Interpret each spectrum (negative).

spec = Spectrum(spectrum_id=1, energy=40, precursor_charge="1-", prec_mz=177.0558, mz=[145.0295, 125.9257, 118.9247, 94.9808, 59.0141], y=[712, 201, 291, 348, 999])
Best ion formula, uncertain: C10H9O3-. The spectrum may be mixed. It comes off at 1005 s.
Fragment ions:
  m/z 59.0141 C2H3O2-
  m/z 145.0295 C9H5O2- (loss of CH4O)

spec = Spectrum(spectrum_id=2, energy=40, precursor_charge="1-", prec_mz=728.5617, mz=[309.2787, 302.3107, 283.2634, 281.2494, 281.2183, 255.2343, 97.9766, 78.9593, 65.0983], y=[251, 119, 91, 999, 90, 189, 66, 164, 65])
C41H79NO7P-; most likely C41H80NO7P as [M-H]-. No structure assigned. Class: Glycerophospholipids. It comes off at 980 s.
Fragment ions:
  m/z 78.9593 O3P-
  m/z 255.2343 C16H31O2-
  m/z 281.2494 C18H33O2-

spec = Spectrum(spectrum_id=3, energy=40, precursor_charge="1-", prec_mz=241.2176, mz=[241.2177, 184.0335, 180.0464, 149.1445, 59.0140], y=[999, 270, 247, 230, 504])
Best ion formula, uncertain: C15H29O2-. It comes off at 1001 s.

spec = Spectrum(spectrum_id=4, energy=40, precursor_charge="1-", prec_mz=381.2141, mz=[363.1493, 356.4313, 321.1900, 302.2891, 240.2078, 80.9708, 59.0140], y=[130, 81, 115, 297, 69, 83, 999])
Tentative formulas, best first: C17H33O9-, score 0.15. It comes off at 997 s.

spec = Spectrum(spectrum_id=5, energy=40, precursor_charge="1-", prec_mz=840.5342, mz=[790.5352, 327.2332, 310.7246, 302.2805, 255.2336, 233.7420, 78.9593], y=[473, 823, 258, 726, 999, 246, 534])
Best ion formula, uncertain: C46H80ClNO8P-. It comes off at 992 s.
Fragment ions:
  m/z 255.2336 C16H31O2-
  m/z 327.2332 C22H31O2-

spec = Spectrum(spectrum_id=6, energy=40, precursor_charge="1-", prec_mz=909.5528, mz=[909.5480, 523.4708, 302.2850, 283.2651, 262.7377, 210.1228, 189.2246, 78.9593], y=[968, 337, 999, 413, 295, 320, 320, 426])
Best ion formula, uncertain: C49H82O13P-. It comes off at 989 s.

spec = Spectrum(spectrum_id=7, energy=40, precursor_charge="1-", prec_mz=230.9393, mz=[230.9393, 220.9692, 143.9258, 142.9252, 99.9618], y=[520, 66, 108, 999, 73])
Likely inorganic or metal-containing ion. The spectrum may be mixed. It comes off at 952 s.

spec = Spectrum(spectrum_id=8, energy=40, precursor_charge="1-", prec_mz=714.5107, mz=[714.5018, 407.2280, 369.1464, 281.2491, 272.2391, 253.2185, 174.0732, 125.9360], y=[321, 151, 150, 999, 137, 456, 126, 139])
C39H73NO8P-; most likely C39H74NO8P as [M-H]-. No structure assigned. Class: Glycerophospholipids. It comes off at 985 s.
Fragment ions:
  m/z 253.2185 C16H29O2-
  m/z 272.2391 C19H30N-
  m/z 281.2491 C18H33O2-
  m/z 714.5018 precursor

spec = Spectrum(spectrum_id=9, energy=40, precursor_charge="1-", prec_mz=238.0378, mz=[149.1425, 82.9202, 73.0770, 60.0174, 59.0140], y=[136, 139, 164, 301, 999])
No confident match or formula. It comes off at 958 s.

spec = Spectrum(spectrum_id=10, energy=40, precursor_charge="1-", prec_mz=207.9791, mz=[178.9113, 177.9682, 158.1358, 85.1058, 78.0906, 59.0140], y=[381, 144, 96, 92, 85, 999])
Neutral losses: CH2O to 177.9682. It comes off at 957 s.

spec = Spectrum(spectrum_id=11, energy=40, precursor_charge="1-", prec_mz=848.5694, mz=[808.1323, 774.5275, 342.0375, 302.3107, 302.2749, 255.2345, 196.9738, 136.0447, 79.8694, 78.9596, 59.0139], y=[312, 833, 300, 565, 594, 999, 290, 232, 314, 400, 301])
C44H83NO12P-; most likely C42H80NO10P as [M+CH3COO]-. No structure assigned. Class: Glycerophospholipids. This scan alone may not settle the call. It comes off at 948 s.
Fragment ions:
  m/z 59.0139 C2H3O2-
  m/z 78.9596 O3P-
  m/z 255.2345 C16H31O2-
  m/z 342.0375 C10H15O11P-•

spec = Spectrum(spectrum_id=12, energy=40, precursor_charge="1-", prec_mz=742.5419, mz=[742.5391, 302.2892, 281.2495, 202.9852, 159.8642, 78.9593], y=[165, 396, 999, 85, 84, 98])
C41H77NO8P-; most likely C41H78NO8P as [M-H]-. No structure assigned. Class: Glycerophospholipids. It comes off at 948 s.
Fragment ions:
  m/z 78.9593 O3P-
  m/z 281.2495 C18H33O2-
  m/z 742.5391 precursor

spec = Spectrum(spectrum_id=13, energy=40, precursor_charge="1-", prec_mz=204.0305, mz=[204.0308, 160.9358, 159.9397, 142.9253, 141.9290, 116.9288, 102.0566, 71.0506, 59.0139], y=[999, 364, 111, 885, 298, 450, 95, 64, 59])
Likely inorganic or metal-containing ion. The spectrum may be mixed. It comes off at 989 s.

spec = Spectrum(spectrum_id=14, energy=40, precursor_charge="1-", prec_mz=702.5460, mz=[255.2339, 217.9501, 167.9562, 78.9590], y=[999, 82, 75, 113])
Likely the lipid PE O-34:1 (C39H78NO7P, [M-H]-). It comes off at 960 s.
Fragment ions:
  m/z 78.9590 O3P-
  m/z 255.2339 C16H31O2-

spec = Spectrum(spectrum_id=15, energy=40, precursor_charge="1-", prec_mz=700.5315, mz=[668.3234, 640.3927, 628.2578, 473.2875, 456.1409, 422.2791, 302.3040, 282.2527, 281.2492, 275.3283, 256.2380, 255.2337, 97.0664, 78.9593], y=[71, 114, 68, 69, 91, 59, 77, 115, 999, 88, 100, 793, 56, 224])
C39H75NO7P-; most likely C39H76NO7P as [M-H]-. No structure assigned. Class: Glycerophospholipids. This scan alone may not settle the call. The spectrum may be mixed. It comes off at 980 s.
Fragment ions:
  m/z 78.9593 O3P-
  m/z 97.0664 C6H9O-
  m/z 255.2337 C16H31O2-
  m/z 281.2492 C18H33O2-

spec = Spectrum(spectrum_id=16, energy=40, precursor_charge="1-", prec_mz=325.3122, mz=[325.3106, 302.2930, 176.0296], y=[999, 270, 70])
Best ion formula, uncertain: C21H41O2-. This scan alone may not settle the call. It comes off at 971 s.

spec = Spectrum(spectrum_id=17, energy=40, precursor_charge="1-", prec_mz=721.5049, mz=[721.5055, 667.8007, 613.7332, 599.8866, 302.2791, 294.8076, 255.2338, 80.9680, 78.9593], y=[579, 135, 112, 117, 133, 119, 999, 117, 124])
Best ion formula, uncertain: C38H74O10P-. It comes off at 984 s.
Fragment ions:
  m/z 78.9593 O3P-
  m/z 255.2338 C16H31O2-
  m/z 721.5055 precursor

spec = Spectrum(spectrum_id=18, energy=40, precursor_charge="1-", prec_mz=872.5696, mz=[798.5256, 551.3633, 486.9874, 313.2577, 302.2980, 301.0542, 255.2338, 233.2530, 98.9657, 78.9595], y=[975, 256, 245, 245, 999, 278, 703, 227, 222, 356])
Best ion formula, uncertain: C46H83NO12P-. This scan alone may not settle the call. It comes off at 960 s.

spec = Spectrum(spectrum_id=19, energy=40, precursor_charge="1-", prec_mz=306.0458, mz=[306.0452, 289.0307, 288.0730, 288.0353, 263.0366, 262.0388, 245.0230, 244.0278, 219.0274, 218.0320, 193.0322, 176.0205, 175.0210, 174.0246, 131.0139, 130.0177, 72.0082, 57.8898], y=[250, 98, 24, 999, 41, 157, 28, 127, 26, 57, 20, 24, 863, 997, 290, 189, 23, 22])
Tentative formulas, best first: C14H10ClFN3O2-, score 0.08. Neutral losses: H2O to 288.0353. It comes off at 1016 s.

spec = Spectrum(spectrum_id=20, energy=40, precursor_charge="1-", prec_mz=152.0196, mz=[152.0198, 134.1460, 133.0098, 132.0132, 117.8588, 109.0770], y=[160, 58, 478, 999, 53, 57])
Neutral losses: HF to 132.0132. It comes off at 1010 s.

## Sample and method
Organism or sample type: Mus musculus
Acquired on: Thermo Q Exactive HF hybrid Orbitrap
Sample: genotype: FMR1 knockout; material: anterior cingulate cortex; chromatography: Reversed phase; Thermo Hypersil GOLD aQ (100 x 2.1mm,1.9um)
Title: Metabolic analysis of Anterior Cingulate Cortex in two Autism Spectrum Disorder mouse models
